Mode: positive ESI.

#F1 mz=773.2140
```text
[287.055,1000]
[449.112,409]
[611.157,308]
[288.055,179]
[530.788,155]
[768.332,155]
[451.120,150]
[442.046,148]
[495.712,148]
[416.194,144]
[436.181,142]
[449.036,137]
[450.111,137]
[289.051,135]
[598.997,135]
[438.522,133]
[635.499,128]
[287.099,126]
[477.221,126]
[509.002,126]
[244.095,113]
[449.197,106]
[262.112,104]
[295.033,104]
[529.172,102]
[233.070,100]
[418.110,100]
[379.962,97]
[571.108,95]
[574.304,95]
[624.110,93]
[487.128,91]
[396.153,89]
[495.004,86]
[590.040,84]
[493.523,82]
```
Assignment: Ion C33H41O21+, likely [M+H]+ of C33H40O21; structure open. It comes off at 2.6 min.

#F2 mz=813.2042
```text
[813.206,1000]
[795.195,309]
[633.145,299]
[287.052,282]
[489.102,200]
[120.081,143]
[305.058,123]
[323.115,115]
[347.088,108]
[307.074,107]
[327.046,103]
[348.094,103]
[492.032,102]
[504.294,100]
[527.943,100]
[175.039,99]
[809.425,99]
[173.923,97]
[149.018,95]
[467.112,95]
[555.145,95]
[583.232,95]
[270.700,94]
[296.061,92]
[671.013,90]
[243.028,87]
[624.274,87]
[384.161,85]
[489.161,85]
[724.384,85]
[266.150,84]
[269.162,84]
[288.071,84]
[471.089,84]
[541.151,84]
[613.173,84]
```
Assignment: Mass differences fit H2O to 795.195, C12H20O10 to 489.102. Small ions: 120.081 C8H10N+. Possible markers: 120.081 (phenylalanine immonium). It comes off at 2.8 min.

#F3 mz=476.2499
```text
[120.080,1000] [C8H10N+]
[196.060,960] [C9H10NO4+]
[219.149,901] [C13H19N2O+]
[247.143,612]
[213.088,557] [C9H13N2O4+]
[116.070,523] [C5H10NO2+]
[110.069,461]
[171.077,431] [C7H11N2O3+]
[187.109,350]
[287.055,296] [C15H11O6+]
[86.096,290] [C5H12N+]
[217.097,261] [C12H13N2O2+]
[84.083,258]
[195.075,247]
[187.143,229]
[245.090,217]
[262.119,205] [C13H16N3O3+]
[230.112,203]
[201.121,197]
[213.130,197]
[220.148,189]
[235.118,169] [C10H19O6+]
[99.057,161]
[150.054,159] [C6H6N4O+•]
[242.155,159] [C16H20NO+]
[226.050,151] [C13H8NO3+]
[231.078,145] [C12H11N2O3+]
[141.099,141]
[185.132,141] [C14H17+]
[283.150,141]
[290.102,141] [C15H16NO5+]
[169.136,137]
[301.083,137] [C15H13N2O5+]
[152.072,135] [C8H10NO2+]
[226.152,135] [C6H20N5O4+]
[197.064,133]
```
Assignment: Best ion formula, uncertain: C23H34N5O6+. It comes off at 3.1 min.

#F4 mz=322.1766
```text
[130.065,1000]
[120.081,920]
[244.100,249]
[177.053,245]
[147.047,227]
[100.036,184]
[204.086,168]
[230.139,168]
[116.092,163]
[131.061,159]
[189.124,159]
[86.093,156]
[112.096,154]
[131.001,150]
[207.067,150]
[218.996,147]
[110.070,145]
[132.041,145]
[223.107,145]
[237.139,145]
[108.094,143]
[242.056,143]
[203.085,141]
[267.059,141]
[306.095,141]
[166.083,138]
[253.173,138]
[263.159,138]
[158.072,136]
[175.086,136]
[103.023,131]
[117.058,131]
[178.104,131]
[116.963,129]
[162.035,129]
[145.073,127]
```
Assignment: Small ions: 131.061 C8H7N2+, 130.065 C9H8N+, 120.081 C8H10N+. Possible markers: 130.065 (indole methylene), 120.081 (phenylalanine immonium). Ranked ion formulas (unconfirmed): C16H24N3O4+ (51% of fragment height). It comes off at 3.2 min.

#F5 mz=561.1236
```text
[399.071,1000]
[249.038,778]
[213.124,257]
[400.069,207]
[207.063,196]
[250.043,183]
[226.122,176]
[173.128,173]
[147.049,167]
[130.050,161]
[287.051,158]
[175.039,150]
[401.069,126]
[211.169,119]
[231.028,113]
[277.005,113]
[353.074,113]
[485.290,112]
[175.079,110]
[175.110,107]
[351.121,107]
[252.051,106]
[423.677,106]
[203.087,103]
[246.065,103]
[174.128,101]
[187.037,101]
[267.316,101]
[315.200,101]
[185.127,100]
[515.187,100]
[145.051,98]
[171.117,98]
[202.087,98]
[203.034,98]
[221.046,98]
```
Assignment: Mass differences fit C6H10O5 to 399.071. Small ions: 174.128 C12H16N+, 171.117 C13H15+, 130.050 C5H8NO3+. It comes off at 3.3 min.

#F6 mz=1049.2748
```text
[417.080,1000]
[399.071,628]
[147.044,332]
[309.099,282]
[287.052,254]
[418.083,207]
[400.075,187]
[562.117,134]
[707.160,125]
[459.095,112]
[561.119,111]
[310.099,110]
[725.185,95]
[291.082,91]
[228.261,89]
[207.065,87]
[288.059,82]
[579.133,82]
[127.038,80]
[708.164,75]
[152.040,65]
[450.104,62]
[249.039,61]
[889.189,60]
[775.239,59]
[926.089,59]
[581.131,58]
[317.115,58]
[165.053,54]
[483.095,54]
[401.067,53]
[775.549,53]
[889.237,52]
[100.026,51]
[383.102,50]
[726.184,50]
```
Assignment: Best ion formula, uncertain: C47H53O27+. It comes off at 3.6 min.

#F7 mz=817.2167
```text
[287.055,1000] [C15H11O6+]
[655.159,252]
[288.058,221]
[449.108,215] [C21H21O11+]
[656.165,180]
[177.057,159]
[817.222,118] [C38H41O20+ (precursor)]
[748.846,99]
[185.164,91]
[187.128,91]
[374.160,91]
[231.065,89] [C13H11O4+]
[135.082,85]
[320.373,85]
[380.248,85]
[289.072,84] [C15H13O6+]
[730.368,84]
[355.961,82]
[213.152,80]
[228.138,80]
[259.044,78]
[429.106,75]
[504.722,75]
[120.972,73]
[217.149,73]
[313.230,73]
[349.213,73]
[450.100,71]
[245.049,70]
[260.152,67]
[391.167,67]
[486.202,67]
[561.122,67] [C26H25O14+]
[561.179,67] [C31H29O10+]
[129.090,66]
[450.132,66]
```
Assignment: Best ion formula, uncertain: C38H41O20+. A better scan would help confirm this. It comes off at 3.6 min.
Possible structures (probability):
0.10 COc1cc(C=CC(=O)OCC2OC(OCC3OC(Oc4cc5c(O)cc(O)cc5[o+]c4-c4ccc(O)c(O)c4)C(O)C(O)C3O)C(O)C(O)C2O)cc(OC)c1O as [M]+
0.04 COc1cc(C=CC(=O)OCC2OC(Oc3c(-c4ccc(O)cc4)oc4cc(OC5OC(CO)C(O)C(O)C5O)cc(O)c4c3=O)C(O)C(O)C2O)cc(OC)c1O as [M+H]+
0.03 COc1cc(C=CC(=O)OCC2OC(Oc3ccc(-c4oc5cc(O)cc(O)c5c(=O)c4OC4OC(CO)C(O)C(O)C4O)cc3)C(O)C(O)C2O)cc(OC)c1O as [M+H]+
0.03 COc1cc(C=CC(=O)OCC2OC(Oc3cc(O)c4c(=O)c(OC5OC(CO)C(O)C(O)C5O)c(-c5ccc(O)cc5)oc4c3)C(O)C(O)C2O)cc(OC)c1O as [M+H]+
0.80 not listed

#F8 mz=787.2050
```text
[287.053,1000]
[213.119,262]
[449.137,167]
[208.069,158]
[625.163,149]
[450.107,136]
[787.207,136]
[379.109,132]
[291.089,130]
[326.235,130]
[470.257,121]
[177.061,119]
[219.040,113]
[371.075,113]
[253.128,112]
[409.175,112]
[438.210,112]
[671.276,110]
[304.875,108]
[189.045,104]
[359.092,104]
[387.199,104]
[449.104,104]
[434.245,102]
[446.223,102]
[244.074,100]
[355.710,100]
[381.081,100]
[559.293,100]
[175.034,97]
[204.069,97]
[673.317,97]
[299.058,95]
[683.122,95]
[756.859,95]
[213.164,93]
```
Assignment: Best ion formula, uncertain: C37H39O19+. This ion alone may not settle the call. It comes off at 3.8 min.

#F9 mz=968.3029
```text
[177.054,1000] [C10H9O3+]
[339.104,265] [C23H15O3+]
[331.076,190]
[501.167,187]
[297.092,153] [C21H13O2+]
[287.056,147] [C15H11O6+]
[351.104,147]
[309.103,123]
[351.136,122]
[922.001,118]
[355.088,117] [C12H19O12+]
[305.061,113]
[406.221,110] [C22H32NO6+]
[178.059,105]
[502.162,105]
[778.142,105] [C30H34O24+•]
[145.030,103] [C9H5O2+]
[322.109,103] [C19H16NO4+]
[607.046,103] [C24H17NO18+•]
[340.107,102]
[659.391,98]
[290.072,97] [C7H16NO11+]
[131.049,95] [C9H7O+]
[468.118,92] [C13H26NO17+]
[789.237,92] [C41H41O16+]
[644.318,90]
[205.215,88]
[431.102,88] [C14H23O15+]
[637.269,88] [C28H45O16+]
[701.954,88]
[379.075,87]
[569.285,87]
[443.091,85] [C29H15O5+]
[449.133,85]
[573.123,85] [C27H25O14+]
[271.055,83]
```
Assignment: Ion C43H54NO24+, likely [M+NH4]+ of C43H50O24; structure open. It comes off at 3.9 min.
Possible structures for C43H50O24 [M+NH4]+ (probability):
0.13 COc1cc(C=CC(=O)OCC2OC(Oc3cc(O)cc4c3C=C(OC3OC(COC5OC(C)C(O)C(O)C5O)C(O)C(O)C3O)C(c3cc(O)c(O)c(O)c3)O4)C(O)C(O)C2O)ccc1O
0.12 COc1cc(C=CC(=O)OC2C(OC3C(OC4=Cc5c(cc(O)cc5OC5OC(CO)C(O)C(O)C5O)OC4c4ccc(O)c(O)c4)OC(CO)C(O)C3O)OCC(O)C2O)cc(OC)c1O
0.09 COc1cc(C=CC(=O)OCC2OC(OCC3OC(OC4=Cc5c(O)cc(O)cc5OC4c4ccc(O)c(O)c4)C(OCC4OC(O)C(O)C4O)C(O)C3O)C(O)C(O)C2O)cc(OC)c1O
0.06 COc1cc(C=CC(=O)OCC2OC(OCC3OC(OC4=Cc5c(O)cc(O)cc5OC4c4ccc(O)c(O)c4)C(OC4OCC(O)C(O)C4O)C(O)C3O)C(O)C(O)C2O)cc(OC)c1O
0.06 COc1cc(C=CC(=O)OCC2OC(OC3=Cc4c(cc(O)cc4OC4OC(CO)C(O)C(O)C4O)OC3c3ccc(O)c(O)c3)C(OC3OC(CO)C(O)C(O)C3O)C(O)C2O)ccc1O
0.54 not listed

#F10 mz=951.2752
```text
[287.054,1000] [C15H11O6+]
[177.055,755] [C10H9O3+]
[787.203,466]
[449.103,299] [C28H17O6+]
[949.260,281]
[178.056,221]
[288.061,176]
[289.070,146] [C15H13O6+]
[450.113,135] [C28H18O6+•]
[789.219,127]
[207.070,121]
[340.100,120]
[339.110,107]
[557.269,99]
[572.685,91]
[451.107,90]
[139.044,86]
[694.689,81]
[303.080,78]
[261.077,74] [C14H13O5+]
[433.114,74] [C21H21O10+]
[187.041,73]
[325.080,73]
[559.199,73] [C32H31O9+]
[609.316,72]
[768.282,72]
[181.052,70]
[289.135,69]
[373.092,69] [C19H17O8+]
[415.116,69]
[477.141,68] [C23H25O11+]
[949.005,68]
[592.137,67]
[523.158,65]
[580.126,65]
[284.208,64]
```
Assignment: Best ion formula, uncertain: C43H51O24+. This ion alone may not settle the call. It comes off at 3.9 min.

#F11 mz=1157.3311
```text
[369.117,1000] [C17H21O9+]
[177.054,878] [C10H9O3+]
[207.066,544] [C11H11O4+]
[287.051,508]
[370.122,293]
[993.258,237]
[351.103,193] [C24H15O3+]
[1155.318,170]
[303.084,139]
[450.102,132] [C17H22O14+•]
[545.169,132]
[449.109,124] [C21H21O11+]
[339.157,119]
[341.111,119]
[355.094,119]
[371.124,119]
[481.149,119] [C26H25O9+]
[707.214,117] [C40H35O12+]
[339.103,116] [C23H15O3+]
[671.203,114] [C26H39O20+]
[439.076,110]
[278.185,108]
[308.087,108]
[609.142,108]
[995.311,107]
[627.165,105]
[305.070,102]
[416.088,101] [C24H16O7+•]
[995.272,100] [C44H51O26+]
[501.150,98] [C36H21O3+]
[994.265,98]
[959.322,94] [C46H55O22+]
[639.172,91] [C32H31O14+]
[1024.293,91]
[305.118,89] [C20H17O3+]
[576.221,89]
```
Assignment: Best ion formula, uncertain: C54H61O28+. It comes off at 4.0 min.

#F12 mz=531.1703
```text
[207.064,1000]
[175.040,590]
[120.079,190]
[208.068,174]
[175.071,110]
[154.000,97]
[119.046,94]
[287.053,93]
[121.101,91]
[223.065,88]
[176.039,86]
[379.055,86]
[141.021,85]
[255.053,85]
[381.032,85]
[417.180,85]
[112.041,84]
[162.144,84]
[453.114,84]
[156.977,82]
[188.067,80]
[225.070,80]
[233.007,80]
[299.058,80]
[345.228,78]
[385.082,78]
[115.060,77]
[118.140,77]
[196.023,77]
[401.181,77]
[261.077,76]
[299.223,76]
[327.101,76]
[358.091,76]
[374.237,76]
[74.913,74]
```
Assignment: Composition C23H31O14+; not identified further. It comes off at 4.0 min.

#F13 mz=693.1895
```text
[358.090,1000] [C16H17NNaO7+]
[328.079,740] [C15H15NNaO6+]
[327.072,588] [C14H15O9+]
[197.006,285] [C6H6NaO6+]
[199.021,247]
[329.084,219]
[359.097,153]
[198.013,131]
[336.107,46]
[323.185,44] [C18H27O5+]
[343.049,43]
[161.080,43] [C7H13O4+]
[177.055,41] [C10H9O3+]
[305.848,41]
[332.172,41] [C15H26NO7+]
[229.037,39]
[177.112,38]
[590.755,38]
[360.096,36]
[183.053,36]
[201.027,36]
[299.050,36]
[330.093,36]
[152.045,35]
[301.135,35]
[330.887,35]
[358.165,35]
[546.747,35]
[326.943,35]
[334.200,35]
[147.074,34]
[154.054,33]
[305.091,33]
[365.187,33]
[383.730,33]
[596.232,33]
```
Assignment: Best ion formula, uncertain: C32H34N2NaO14+. It comes off at 4.2 min.

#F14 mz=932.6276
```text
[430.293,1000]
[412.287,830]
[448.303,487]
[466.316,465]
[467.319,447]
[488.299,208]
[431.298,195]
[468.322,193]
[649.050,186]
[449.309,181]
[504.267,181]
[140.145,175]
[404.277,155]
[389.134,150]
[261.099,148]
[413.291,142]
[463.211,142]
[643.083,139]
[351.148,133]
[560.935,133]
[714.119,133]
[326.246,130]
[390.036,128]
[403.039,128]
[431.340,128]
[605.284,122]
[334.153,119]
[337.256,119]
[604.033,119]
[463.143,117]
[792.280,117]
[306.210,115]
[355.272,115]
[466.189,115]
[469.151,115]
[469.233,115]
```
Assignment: Composition C52H87N2O12+; not identified further. The selected precursor is its M+1 isotope peak. It comes off at 5.0 min.

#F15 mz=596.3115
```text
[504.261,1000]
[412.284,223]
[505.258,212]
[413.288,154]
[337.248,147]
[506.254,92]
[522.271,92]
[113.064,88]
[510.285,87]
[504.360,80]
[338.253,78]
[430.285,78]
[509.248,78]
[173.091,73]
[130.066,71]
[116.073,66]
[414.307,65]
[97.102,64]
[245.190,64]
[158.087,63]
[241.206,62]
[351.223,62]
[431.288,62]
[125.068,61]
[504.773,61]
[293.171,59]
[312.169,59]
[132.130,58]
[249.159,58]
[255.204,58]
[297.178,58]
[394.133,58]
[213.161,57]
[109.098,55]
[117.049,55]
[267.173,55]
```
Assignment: Small ions: 130.066 C9H8N+, 97.102 C7H13+. It comes off at 5.1 min.

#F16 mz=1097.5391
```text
[449.325,1000] [C27H45O5+]
[450.332,523]
[325.115,458] [C12H21O10+]
[611.376,393]
[163.059,382]
[145.050,331] [C6H9O4+]
[447.312,136] [C27H43O5+]
[451.328,123]
[91.039,121] [C3H7O3+]
[289.704,114]
[356.254,108]
[609.352,107] [C29H53O13+]
[325.154,104]
[385.125,100] [C28H17O2+]
[628.015,98]
[78.051,90]
[305.243,88]
[467.255,88]
[843.396,88]
[1034.543,88]
[253.071,87] [C12H13O6+]
[431.315,79] [C27H43O4+]
[773.609,79]
[306.120,78]
[359.059,77]
[427.260,77]
[287.203,75]
[912.536,72]
[942.777,72]
[553.148,71]
[916.684,71]
[413.146,69] [C19H25O10+]
[683.138,69]
[962.563,69]
[487.160,68] [C25H27O10+]
[897.122,68]
```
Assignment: Ion C51H85O25+, likely [M+H]+ of C51H84O25; structure open. Likely class: Steroids and steroid derivatives. It comes off at 5.2 min.
Possible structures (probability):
0.10 CC(CCC1(O)OC2CC3C4CCC5CC(OC6OC(CO)C(OC7OC(CO)C(O)C(O)C7O)C(O)C6OC6OC(CO)C(O)C(O)C6O)CCC5(C)C4CC(=O)C3(C)C2C1C)COC1OC(CO)C(O)C(O)C1O as [M+H]+
0.08 Ampeloside Bf1, CC(CCC1(O)OC2CC3C4CC(O)C5CC(OC6OC(CO)C(OC7OC(CO)C(O)C(OC8OC(CO)C(O)C(O)C8O)C7O)C(O)C6O)C(O)CC5(C)C4CCC3(C)C2C1C)COC1OC(CO)C(O)C(O)C1O as [M+H-H2O]+
0.06 CC1CCC2(OC1)OC1CC3C4CC(O)C5CC(OC6OC(CO)C(OC7OC(CO)C(O)C(OC8OC(CO)C(O)C(O)C8O)C7OC7OC(CO)C(O)C(O)C7O)C(O)C6O)C(O)CC5(C)C4CCC3(C)C1C2C as [M+H]+
0.04 CC(CCC1(O)OC2CC3C4CCC5CC(OC6OC(CO)C(OC7OC(CO)C(O)C(O)C7OC7OC(CO)C(O)C(O)C7O)C(O)C6O)CCC5(C)C4CC(=O)C3(C)C2C1C)COC1OC(CO)C(O)C(O)C1O as [M+H]+
0.72 not listed

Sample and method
Source given for the study: Homo sapiens
Instrument: maXis
Study design: Co-cultures of cystic fibrosis sputum samples with fermented food samples were grown in the WinCF system. Designs include fermented foods alone, sputum alone, sputum with food, and fermented foods at varying pH.
Food sample: FF12
Material: fermented food
Project: CF Sputum vs. Food
Repository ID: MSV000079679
